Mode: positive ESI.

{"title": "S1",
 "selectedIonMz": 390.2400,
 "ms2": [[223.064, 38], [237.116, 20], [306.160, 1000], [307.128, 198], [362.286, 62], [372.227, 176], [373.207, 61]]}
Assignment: Tentative formulas, best first: C19H37NO5P+ 0.32. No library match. Retention time: 12.3 min.

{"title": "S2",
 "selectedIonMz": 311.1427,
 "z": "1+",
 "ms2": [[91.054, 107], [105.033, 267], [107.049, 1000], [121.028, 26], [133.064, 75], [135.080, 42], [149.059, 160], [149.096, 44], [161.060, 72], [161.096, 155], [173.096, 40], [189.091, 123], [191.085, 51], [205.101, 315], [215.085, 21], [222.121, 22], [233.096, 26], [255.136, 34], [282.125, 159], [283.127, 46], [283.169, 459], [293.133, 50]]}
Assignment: Low-mass fragments fit 107.049 C7H7O+, 91.054 C7H7+. No confident formula. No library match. Retention time: 12.3 min.

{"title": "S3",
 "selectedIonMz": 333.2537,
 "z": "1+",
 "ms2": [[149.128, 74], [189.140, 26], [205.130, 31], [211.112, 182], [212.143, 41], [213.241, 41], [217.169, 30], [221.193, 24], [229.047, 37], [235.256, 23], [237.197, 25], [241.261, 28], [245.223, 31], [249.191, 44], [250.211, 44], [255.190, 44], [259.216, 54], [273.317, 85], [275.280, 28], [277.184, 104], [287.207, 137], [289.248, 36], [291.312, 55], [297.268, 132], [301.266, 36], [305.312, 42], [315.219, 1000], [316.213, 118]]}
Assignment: Low-mass fragments fit 149.128 C6H17N2O2+. Tentative formulas, best first: C20H33N2O2+ 0.18. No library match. Retention time: 12.3 min.

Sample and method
Organism or sample type: Homo sapiens
Acquired on: LTQ Orbitrap Velos
Method: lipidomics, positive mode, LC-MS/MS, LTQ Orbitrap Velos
Treatment: mock infection
Material: primary human airway epithelial cells
Time: 48 h
Extract: MPLEx chloroform/methanol, lipid phase
Project: Primary human airway epithelial cells lipidome response to an icMERS coronavirus
